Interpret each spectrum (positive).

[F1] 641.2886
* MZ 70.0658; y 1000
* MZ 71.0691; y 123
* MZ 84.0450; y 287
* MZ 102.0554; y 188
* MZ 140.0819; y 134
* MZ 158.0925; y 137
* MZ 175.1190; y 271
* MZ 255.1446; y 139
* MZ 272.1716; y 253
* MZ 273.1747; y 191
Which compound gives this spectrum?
Small ions: 158.0925 C6H12N3O2+, 140.0819 C6H10N3O+, 102.0554 C4H8NO2+, 84.0450 C4H6NO+. Possible markers: 84.0450 (glutamate or glutamine fragment). RT 7.2 min.

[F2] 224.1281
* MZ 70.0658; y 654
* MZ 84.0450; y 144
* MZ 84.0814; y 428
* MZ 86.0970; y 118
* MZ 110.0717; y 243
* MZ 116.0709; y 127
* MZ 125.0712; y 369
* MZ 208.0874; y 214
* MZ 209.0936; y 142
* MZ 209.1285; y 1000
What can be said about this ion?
Tentative composition C12H18NO3+. Much of the strong signal is not assigned to this ion. RT 7.2 min.

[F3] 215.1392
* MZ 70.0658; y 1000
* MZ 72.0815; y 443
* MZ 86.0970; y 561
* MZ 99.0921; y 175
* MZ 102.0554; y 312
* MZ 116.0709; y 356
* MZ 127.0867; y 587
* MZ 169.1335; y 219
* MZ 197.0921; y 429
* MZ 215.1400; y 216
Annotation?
Likely formula C10H18N2O3 ([M+H]+, ion C10H19N2O3+). Likely class: Carboxylic acids and derivatives. Confidence 0.89. RT 7.3 min.
Annotated peaks: m/z 70.0658 C4H8N+ | m/z 72.0815 C4H10N+ | m/z 86.0970 C5H12N+ | m/z 99.0921 C5H11N2+ | m/z 102.0554 C4H8NO2+ | m/z 116.0709 C5H10NO2+ | m/z 127.0867 C6H11N2O+ | m/z 169.1335 C9H17N2O+ | m/z 215.1400 C10H19N2O3+ precursor

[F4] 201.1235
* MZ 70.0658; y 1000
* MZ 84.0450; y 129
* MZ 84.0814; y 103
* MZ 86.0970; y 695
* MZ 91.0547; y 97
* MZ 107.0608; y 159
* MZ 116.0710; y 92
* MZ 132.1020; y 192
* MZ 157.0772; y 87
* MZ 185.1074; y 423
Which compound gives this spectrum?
Likely formula C9H16N2O3 ([M+H]+, ion C9H17N2O3+). Confidence 0.71. RT 7.3 min.
Annotated peaks: m/z 70.0658 C4H8N+ | m/z 84.0450 C4H6NO+ | m/z 84.0814 C5H10N+ | m/z 86.0970 C5H12N+ | m/z 91.0547 C7H7+ | m/z 107.0608 C6H7N2+ | m/z 116.0710 C5H10NO2+ | m/z 132.1020 C6H14NO2+

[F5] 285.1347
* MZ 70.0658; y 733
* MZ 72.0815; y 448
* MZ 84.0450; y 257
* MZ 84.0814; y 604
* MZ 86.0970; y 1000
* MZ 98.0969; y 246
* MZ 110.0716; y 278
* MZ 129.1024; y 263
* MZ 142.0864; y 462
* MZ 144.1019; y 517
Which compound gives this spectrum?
Tentatively CYCLO(-HIS-PHE), O=C1NC(Cc2cnc[nH]2)C(=O)NC1Cc1ccccc1 or a related isomer (C15H16N4O2, [M+H]+). This scan alone may not settle the call. Confidence 0.59. RT 7.3 min.
Structure candidates, most likely first: CYCLO(-HIS-PHE), O=C1NC(Cc2cnc[nH]2)C(=O)NC1Cc1ccccc1 as [M+H]+ (0.59) | Phe-his, NC(Cc1ccccc1)C(=O)NC(Cc1cnc[nH]1)C(=O)O as [M+H-H2O]+ (0.05) | other (0.36)
Annotated peaks: m/z 70.0658 C4H8N+ | m/z 72.0815 C4H10N+ | m/z 84.0450 C4H6NO+ | m/z 84.0814 C5H10N+ | m/z 86.0970 C5H12N+ | m/z 98.0969 C6H12N+ | m/z 110.0716 C5H8N3+ | m/z 142.0864 C7H12NO2+

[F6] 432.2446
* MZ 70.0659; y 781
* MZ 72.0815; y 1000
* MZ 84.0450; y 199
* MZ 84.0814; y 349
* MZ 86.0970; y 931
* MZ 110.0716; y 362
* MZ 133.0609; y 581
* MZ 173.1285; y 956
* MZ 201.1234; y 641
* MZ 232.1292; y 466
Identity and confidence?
Tentative composition C18H34N5O7+. Confidence 0.80. RT 7.3 min.
Annotated peaks: m/z 70.0659 C4H8N+ | m/z 72.0815 C4H10N+ | m/z 84.0450 C4H6NO+ | m/z 84.0814 C5H10N+ | m/z 86.0970 C5H12N+ | m/z 110.0716 C5H8N3+ | m/z 133.0609 C4H9N2O3+ | m/z 173.1285 C8H17N2O2+ | m/z 201.1234 C9H17N2O3+ | m/z 232.1292 C9H18N3O4+

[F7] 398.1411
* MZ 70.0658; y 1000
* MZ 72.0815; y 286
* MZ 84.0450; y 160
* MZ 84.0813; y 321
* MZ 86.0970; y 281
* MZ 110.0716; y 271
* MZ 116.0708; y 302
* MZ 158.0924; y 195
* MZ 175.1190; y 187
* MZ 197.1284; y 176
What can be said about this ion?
Small ions: 158.0924 C6H12N3O2+, 116.0708 C5H10NO2+, 110.0716 C5H8N3+, 86.0970 C5H12N+, 84.0813 C5H10N+, 84.0450 C4H6NO+. Possible markers: 110.0716 (histidine immonium), 86.0970 (leucine or isoleucine immonium), 84.0813 (lysine or pipecolate immonium). RT 7.3 min.

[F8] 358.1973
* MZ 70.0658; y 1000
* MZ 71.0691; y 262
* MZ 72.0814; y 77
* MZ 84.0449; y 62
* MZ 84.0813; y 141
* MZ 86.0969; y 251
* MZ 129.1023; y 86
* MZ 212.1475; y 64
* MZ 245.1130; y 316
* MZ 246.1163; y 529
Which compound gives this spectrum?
Tentatively Ile-Pro-Glu, CCC(C)C(N)C(=O)N1CCCC1C(=O)NC(CCC(=O)O)C(=O)O or a related isomer (C16H27N3O6, [M+H]+). Confidence 0.52. RT 7.3 min.
Structure candidates for C16H27N3O6 [M+H]+, most likely first: Ile-Pro-Glu, CCC(C)C(N)C(=O)N1CCCC1C(=O)NC(CCC(=O)O)C(=O)O (0.12) | Leu-Pro-Glu, CC(C)CC(N)C(=O)N1CCCC1C(=O)NC(CCC(=O)O)C(=O)O (0.10) | other (0.78)
Annotated peaks: m/z 70.0658 C4H8N+ | m/z 72.0814 C4H10N+ | m/z 84.0449 C4H6NO+ | m/z 84.0813 C5H10N+ | m/z 86.0969 C5H12N+ | m/z 129.1023 C6H13N2O+ | m/z 245.1130 C10H17N2O5+

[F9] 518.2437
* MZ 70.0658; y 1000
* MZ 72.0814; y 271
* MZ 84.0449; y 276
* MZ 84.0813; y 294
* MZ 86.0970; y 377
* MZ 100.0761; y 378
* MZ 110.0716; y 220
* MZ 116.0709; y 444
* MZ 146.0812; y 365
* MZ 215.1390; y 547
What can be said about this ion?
Tentative composition C21H36N5O10+. This scan alone may not settle the call. Confidence 0.69. RT 7.3 min.
Annotated peaks: m/z 70.0658 C4H8N+ | m/z 72.0814 C4H10N+ | m/z 84.0449 C4H6NO+ | m/z 84.0813 C5H10N+ | m/z 86.0970 C5H12N+ | m/z 100.0761 C5H10NO+ | m/z 110.0716 C5H8N3+ | m/z 116.0709 C5H10NO2+ | m/z 146.0812 C6H12NO3+ | m/z 215.1390 C10H19N2O3+

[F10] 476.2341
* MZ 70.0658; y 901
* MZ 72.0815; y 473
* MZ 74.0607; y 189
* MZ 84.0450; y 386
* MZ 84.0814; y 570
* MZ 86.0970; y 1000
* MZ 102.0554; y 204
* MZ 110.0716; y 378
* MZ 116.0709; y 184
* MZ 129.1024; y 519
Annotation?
Likely formula C19H33N5O9 ([M+H]+, ion C19H34N5O9+). Confidence 0.85. RT 7.4 min.
Annotated peaks: m/z 70.0658 C4H8N+ | m/z 72.0815 C4H10N+ | m/z 74.0607 C3H8NO+ | m/z 84.0450 C4H6NO+ | m/z 84.0814 C5H10N+ | m/z 86.0970 C5H12N+ | m/z 102.0554 C4H8NO2+ | m/z 110.0716 C5H8N3+ | m/z 116.0709 C5H10NO2+ | m/z 129.1024 C6H13N2O+

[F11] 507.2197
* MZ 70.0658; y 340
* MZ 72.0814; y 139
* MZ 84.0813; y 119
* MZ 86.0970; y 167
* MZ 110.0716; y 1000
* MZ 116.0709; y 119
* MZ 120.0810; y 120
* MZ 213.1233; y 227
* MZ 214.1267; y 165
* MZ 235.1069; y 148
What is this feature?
Small ions: 120.0810 C8H10N+, 116.0709 C5H10NO2+, 110.0716 C5H8N3+, 86.0970 C5H12N+, 84.0813 C5H10N+. Possible markers: 110.0716 (histidine immonium), 86.0970 (leucine or isoleucine immonium). RT 7.4 min.

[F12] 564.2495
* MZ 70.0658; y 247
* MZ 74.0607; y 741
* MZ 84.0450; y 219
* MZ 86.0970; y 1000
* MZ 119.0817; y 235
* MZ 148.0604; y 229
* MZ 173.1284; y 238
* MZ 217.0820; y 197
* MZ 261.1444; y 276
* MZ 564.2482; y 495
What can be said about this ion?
Small ions: 173.1284 C8H17N2O2+, 148.0604 C5H10NO4+, 119.0817 C4H11N2O2+, 86.0970 C5H12N+, 84.0450 C4H6NO+. Possible markers: 86.0970 (leucine or isoleucine immonium), 84.0450 (glutamate or glutamine fragment). RT 7.4 min.

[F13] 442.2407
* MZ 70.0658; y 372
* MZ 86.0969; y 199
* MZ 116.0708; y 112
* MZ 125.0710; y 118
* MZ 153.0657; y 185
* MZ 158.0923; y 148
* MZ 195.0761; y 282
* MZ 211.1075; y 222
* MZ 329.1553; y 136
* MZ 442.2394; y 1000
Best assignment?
Small ions: 158.0923 C6H12N3O2+, 153.0657 C7H9N2O2+, 125.0710 C6H9N2O+, 116.0708 C5H10NO2+, 86.0969 C5H12N+. Possible markers: 86.0969 (leucine or isoleucine immonium). RT 7.4 min.

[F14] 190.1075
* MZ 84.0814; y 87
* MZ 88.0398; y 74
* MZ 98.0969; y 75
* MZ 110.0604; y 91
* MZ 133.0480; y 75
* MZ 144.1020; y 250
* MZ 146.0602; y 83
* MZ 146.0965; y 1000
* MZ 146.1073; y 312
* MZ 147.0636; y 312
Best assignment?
Tentative composition C8H16NO4+. Much of the strong signal is not assigned to this ion. RT 7.5 min.

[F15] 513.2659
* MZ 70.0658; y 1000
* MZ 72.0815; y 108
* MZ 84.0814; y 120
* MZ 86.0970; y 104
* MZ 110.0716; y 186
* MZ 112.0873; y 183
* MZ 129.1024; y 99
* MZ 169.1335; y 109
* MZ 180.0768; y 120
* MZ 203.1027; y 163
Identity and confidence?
Tentative composition C22H37N6O8+. Another ion of the same compound would help confirm this. Confidence 0.86. RT 7.5 min.
Annotated peaks: m/z 70.0658 C4H8N+ | m/z 72.0815 C4H10N+ | m/z 84.0814 C5H10N+ | m/z 86.0970 C5H12N+ | m/z 110.0716 C5H8N3+ | m/z 112.0873 C5H10N3+ | m/z 129.1024 C6H13N2O+ | m/z 169.1335 C9H17N2O+ | m/z 180.0768 C8H10N3O2+ | m/z 203.1027 C8H15N2O4+

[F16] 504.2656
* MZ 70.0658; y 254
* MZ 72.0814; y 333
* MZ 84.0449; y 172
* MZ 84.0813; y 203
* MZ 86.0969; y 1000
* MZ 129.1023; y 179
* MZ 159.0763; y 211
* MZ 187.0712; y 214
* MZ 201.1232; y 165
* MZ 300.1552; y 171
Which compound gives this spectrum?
Small ions: 159.0763 C6H11N2O3+, 129.1023 C6H13N2O+, 86.0969 C5H12N+, 84.0813 C5H10N+, 84.0449 C4H6NO+, 72.0814 C4H10N+. Possible markers: 86.0969 (leucine or isoleucine immonium), 84.0813 (lysine or pipecolate immonium), 84.0449 (glutamate or glutamine fragment). RT 7.5 min.

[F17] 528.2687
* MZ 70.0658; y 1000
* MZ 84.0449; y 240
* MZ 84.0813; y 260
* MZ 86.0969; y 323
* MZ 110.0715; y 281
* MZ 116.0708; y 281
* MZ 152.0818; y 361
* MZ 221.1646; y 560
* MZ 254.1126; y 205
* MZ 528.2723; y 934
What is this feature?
Small ions: 152.0818 C7H10N3O+, 116.0708 C5H10NO2+, 110.0715 C5H8N3+, 86.0969 C5H12N+, 84.0813 C5H10N+, 84.0449 C4H6NO+. Possible markers: 110.0715 (histidine immonium), 86.0969 (leucine or isoleucine immonium), 84.0813 (lysine or pipecolate immonium). RT 7.5 min.

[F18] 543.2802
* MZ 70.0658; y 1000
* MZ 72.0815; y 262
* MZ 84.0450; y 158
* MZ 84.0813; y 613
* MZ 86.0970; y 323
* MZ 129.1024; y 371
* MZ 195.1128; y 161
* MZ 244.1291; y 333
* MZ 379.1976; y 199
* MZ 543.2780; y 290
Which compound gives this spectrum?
Small ions: 129.1024 C6H13N2O+, 86.0970 C5H12N+, 84.0813 C5H10N+, 84.0450 C4H6NO+. Possible markers: 86.0970 (leucine or isoleucine immonium), 84.0813 (lysine or pipecolate immonium), 84.0450 (glutamate or glutamine fragment). RT 7.6 min.

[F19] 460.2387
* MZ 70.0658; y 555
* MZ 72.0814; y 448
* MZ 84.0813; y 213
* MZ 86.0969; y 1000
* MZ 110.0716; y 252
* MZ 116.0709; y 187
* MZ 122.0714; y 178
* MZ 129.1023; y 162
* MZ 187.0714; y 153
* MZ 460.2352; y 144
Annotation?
Tentative composition C19H34N5O8+. This scan alone may not settle the call. Confidence 0.64. RT 7.6 min.
Annotated peaks: m/z 70.0658 C4H8N+ | m/z 72.0814 C4H10N+ | m/z 84.0813 C5H10N+ | m/z 86.0969 C5H12N+ | m/z 110.0716 C5H8N3+ | m/z 116.0709 C5H10NO2+ | m/z 122.0714 C6H8N3+ | m/z 129.1023 C6H13N2O+ | m/z 187.0714 C7H11N2O4+

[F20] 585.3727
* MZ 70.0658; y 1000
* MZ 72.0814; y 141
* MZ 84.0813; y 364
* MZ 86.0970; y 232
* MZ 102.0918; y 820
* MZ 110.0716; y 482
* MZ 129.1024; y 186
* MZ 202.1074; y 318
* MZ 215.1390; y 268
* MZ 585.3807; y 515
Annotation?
Small ions: 129.1024 C6H13N2O+, 110.0716 C5H8N3+, 102.0918 C5H12NO+, 86.0970 C5H12N+, 84.0813 C5H10N+. Possible markers: 110.0716 (histidine immonium), 86.0970 (leucine or isoleucine immonium), 84.0813 (lysine or pipecolate immonium). RT 7.6 min.

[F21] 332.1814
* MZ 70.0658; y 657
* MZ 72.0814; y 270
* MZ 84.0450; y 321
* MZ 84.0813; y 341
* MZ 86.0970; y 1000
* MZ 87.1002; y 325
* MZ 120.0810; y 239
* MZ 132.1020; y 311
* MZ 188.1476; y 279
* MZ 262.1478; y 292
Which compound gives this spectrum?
Likely formula C14H25N3O6 ([M+H]+, ion C14H26N3O6+). Confidence 0.79. RT 7.6 min.
Annotated peaks: m/z 70.0658 C4H8N+ | m/z 72.0814 C4H10N+ | m/z 84.0450 C4H6NO+ | m/z 84.0813 C5H10N+ | m/z 86.0970 C5H12N+ | m/z 120.0810 C8H10N+ | m/z 132.1020 C6H14NO2+

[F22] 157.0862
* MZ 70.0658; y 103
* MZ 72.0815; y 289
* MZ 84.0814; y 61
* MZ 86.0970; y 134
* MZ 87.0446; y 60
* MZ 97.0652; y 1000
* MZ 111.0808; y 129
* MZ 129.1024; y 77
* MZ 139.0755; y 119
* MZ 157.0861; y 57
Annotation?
Losses from the precursor: H2O to 139.0755, CH2O2 to 111.0808, C2H4O2 to 97.0652. Small ions: 111.0808 C7H11O+, 97.0652 C6H9O+, 87.0446 C4H7O2+, 84.0814 C5H10N+. RT 7.6 min.

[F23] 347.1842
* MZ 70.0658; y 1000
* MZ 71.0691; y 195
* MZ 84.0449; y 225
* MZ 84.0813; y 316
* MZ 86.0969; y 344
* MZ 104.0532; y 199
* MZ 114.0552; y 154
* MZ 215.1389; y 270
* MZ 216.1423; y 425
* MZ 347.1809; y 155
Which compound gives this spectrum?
Small ions: 114.0552 C5H8NO2+, 86.0969 C5H12N+, 84.0813 C5H10N+, 84.0449 C4H6NO+. Possible markers: 86.0969 (leucine or isoleucine immonium), 84.0813 (lysine or pipecolate immonium), 84.0449 (glutamate or glutamine fragment). RT 7.6 min.

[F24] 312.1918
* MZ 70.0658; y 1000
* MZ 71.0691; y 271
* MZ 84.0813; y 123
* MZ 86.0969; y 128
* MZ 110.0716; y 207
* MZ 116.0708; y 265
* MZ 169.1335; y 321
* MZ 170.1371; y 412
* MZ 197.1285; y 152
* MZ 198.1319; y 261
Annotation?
Likely formula C15H25N3O4 ([M+H]+, ion C15H26N3O4+). Likely class: Carboxylic acids and derivatives. Confidence 0.85. RT 7.6 min.
Structure candidates for C15H25N3O4 [M+H]+, most likely first: Val-pro-pro, CC(C)C(N)C(=O)N1CCCC1C(=O)N1CCCC1C(=O)O (0.18) | Pro-Val-Pro, CC(C)C(NC(=O)C1CCCN1)C(=O)N1CCCC1C(=O)O (0.14) | other (0.68)
Annotated peaks: m/z 70.0658 C4H8N+ | m/z 84.0813 C5H10N+ | m/z 86.0969 C5H12N+ | m/z 110.0716 C5H8N3+ | m/z 116.0708 C5H10NO2+ | m/z 169.1335 C9H17N2O+ | m/z 197.1285 C10H17N2O2+

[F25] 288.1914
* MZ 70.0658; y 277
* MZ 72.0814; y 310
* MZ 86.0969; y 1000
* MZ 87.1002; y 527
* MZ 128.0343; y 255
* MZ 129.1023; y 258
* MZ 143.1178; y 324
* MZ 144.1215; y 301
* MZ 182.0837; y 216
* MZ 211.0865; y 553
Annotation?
Likely formula C13H25N3O4 ([M+H]+, ion C13H26N3O4+). Confidence 0.86. RT 7.6 min.
Structure candidates for C13H25N3O4 [M+H]+, most likely first: Gly-Ile-Val, CCC(C)C(NC(=O)CN)C(=O)NC(C(=O)O)C(C)C (0.20) | Gly-Val-Ile, CCC(C)C(NC(=O)C(NC(=O)CN)C(C)C)C(=O)O (0.09) | Ile-Gly-Val, CCC(C)C(N)C(=O)NCC(=O)NC(C(=O)O)C(C)C (0.05) | Leu-Gly-Val, CC(C)CC(N)C(=O)NCC(=O)NC(C(=O)O)C(C)C (0.03) | Gly-Leu-Val, CC(C)CC(NC(=O)CN)C(=O)NC(C(=O)O)C(C)C (0.03) | other (0.60)
Annotated peaks: m/z 70.0658 C4H8N+ | m/z 72.0814 C4H10N+ | m/z 86.0969 C5H12N+ | m/z 128.0343 C5H6NO3+ | m/z 129.1023 C6H13N2O+ | m/z 143.1178 C7H15N2O+

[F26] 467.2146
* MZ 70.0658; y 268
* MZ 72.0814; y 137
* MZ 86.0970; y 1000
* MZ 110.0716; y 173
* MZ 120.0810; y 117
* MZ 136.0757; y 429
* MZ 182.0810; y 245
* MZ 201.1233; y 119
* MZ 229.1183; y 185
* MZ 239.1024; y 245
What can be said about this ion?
Small ions: 136.0757 C8H10NO+, 120.0810 C8H10N+, 110.0716 C5H8N3+, 86.0970 C5H12N+. Possible markers: 136.0757 (tyrosine immonium), 110.0716 (histidine immonium), 86.0970 (leucine or isoleucine immonium). RT 7.7 min.

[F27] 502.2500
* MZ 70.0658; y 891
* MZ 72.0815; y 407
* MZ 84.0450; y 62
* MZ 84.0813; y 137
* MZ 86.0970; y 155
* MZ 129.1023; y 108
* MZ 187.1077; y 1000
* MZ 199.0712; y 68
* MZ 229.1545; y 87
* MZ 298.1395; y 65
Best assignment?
Tentative composition C21H36N5O9+. Confidence 0.51. RT 7.7 min.
Annotated peaks: m/z 70.0658 C4H8N+ | m/z 72.0815 C4H10N+ | m/z 84.0450 C4H6NO+ | m/z 84.0813 C5H10N+ | m/z 86.0970 C5H12N+ | m/z 129.1023 C6H13N2O+ | m/z 187.1077 C8H15N2O3+ | m/z 199.0712 C8H11N2O4+ | m/z 229.1545 C11H21N2O3+ | m/z 298.1395 C13H20N3O5+

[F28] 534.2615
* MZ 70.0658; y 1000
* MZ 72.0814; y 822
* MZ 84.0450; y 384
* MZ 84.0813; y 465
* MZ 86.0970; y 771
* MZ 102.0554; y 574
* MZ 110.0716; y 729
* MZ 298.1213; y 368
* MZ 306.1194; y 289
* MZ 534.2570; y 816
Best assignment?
Small ions: 110.0716 C5H8N3+, 102.0554 C4H8NO2+, 86.0970 C5H12N+, 84.0813 C5H10N+, 84.0450 C4H6NO+. Possible markers: 110.0716 (histidine immonium), 86.0970 (leucine or isoleucine immonium), 84.0813 (lysine or pipecolate immonium). RT 7.7 min.

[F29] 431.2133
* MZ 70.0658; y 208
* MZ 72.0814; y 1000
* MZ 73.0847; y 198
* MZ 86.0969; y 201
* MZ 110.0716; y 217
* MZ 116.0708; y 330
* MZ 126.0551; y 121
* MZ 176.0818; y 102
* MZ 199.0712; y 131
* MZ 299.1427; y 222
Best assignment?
Tentative composition C18H31N4O8+. This scan alone may not settle the call. Confidence 0.78. RT 7.7 min.
Annotated peaks: m/z 70.0658 C4H8N+ | m/z 72.0814 C4H10N+ | m/z 86.0969 C5H12N+ | m/z 110.0716 C5H8N3+ | m/z 116.0708 C5H10NO2+ | m/z 126.0551 C6H8NO2+ | m/z 176.0818 C9H10N3O+ | m/z 199.0712 C8H11N2O4+

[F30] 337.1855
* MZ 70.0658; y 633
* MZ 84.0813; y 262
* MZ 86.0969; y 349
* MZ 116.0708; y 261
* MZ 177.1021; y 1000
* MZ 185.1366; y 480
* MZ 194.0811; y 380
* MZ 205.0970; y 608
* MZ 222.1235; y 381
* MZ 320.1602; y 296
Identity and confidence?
Losses from the precursor: NH3 to 320.1602. Small ions: 116.0708 C5H10NO2+, 86.0969 C5H12N+, 84.0813 C5H10N+. Possible markers: 86.0969 (leucine or isoleucine immonium), 84.0813 (lysine or pipecolate immonium). RT 7.7 min.

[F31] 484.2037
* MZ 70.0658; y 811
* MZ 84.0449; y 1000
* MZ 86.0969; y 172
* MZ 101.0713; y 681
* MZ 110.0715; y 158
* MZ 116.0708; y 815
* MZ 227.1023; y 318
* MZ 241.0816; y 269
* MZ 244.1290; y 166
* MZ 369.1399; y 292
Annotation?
Likely formula C20H29N5O9 ([M+H]+, ion C20H30N5O9+). Confidence 0.89. RT 7.7 min.
Structure candidates for C20H29N5O9 [M+H]+, most likely first: NC(=O)CCC(NC(=O)C(CCC(=O)O)NC(=O)C1CCC(=O)N1)C(=O)N1CCCC1C(=O)O (in silico) (0.12) | other (0.88)
Annotated peaks: m/z 70.0658 C4H8N+ | m/z 84.0449 C4H6NO+ | m/z 86.0969 C5H12N+ | m/z 101.0713 C4H9N2O+ | m/z 110.0715 C5H8N3+ | m/z 116.0708 C5H10NO2+ | m/z 227.1023 C10H15N2O4+ | m/z 241.0816 C10H13N2O5+ | m/z 244.1290 C10H18N3O4+

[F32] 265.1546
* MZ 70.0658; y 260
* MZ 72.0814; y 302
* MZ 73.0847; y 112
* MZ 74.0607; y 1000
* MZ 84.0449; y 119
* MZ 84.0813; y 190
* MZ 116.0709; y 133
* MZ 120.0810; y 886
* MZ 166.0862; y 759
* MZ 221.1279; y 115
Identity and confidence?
Tentatively Valylphenylalanine, CC(C)C(N)C(=O)NC(Cc1ccccc1)C(=O)O or a related isomer (C14H20N2O3, [M+H]+). Confidence 0.50. RT 7.7 min.
Annotated peaks: m/z 70.0658 C4H8N+ | m/z 72.0814 C4H10N+ | m/z 74.0607 C3H8NO+ | m/z 84.0449 C4H6NO+ | m/z 84.0813 C5H10N+ | m/z 116.0709 C5H10NO2+ | m/z 120.0810 C8H10N+ | m/z 166.0862 C9H12NO2+

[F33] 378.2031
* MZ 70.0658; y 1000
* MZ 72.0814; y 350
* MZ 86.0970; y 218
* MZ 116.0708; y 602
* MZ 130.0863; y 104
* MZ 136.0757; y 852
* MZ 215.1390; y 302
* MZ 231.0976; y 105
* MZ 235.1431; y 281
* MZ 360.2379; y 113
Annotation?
Small ions: 136.0757 C8H10NO+, 130.0863 C6H12NO2+, 116.0708 C5H10NO2+, 86.0970 C5H12N+. Possible markers: 136.0757 (tyrosine immonium), 86.0970 (leucine or isoleucine immonium). RT 7.7 min.

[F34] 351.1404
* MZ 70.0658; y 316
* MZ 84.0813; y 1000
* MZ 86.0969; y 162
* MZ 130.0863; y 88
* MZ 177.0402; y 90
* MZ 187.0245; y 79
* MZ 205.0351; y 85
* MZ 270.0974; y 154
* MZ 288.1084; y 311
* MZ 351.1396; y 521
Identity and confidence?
Small ions: 130.0863 C6H12NO2+, 86.0969 C5H12N+, 84.0813 C5H10N+. Possible markers: 86.0969 (leucine or isoleucine immonium), 84.0813 (lysine or pipecolate immonium). RT 7.8 min.

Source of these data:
Source given for the study: Streptomyces
Mass spectrometer: Q Exactive
Genotype: wild type
Medium: SY
Extract: methanol
Dataset: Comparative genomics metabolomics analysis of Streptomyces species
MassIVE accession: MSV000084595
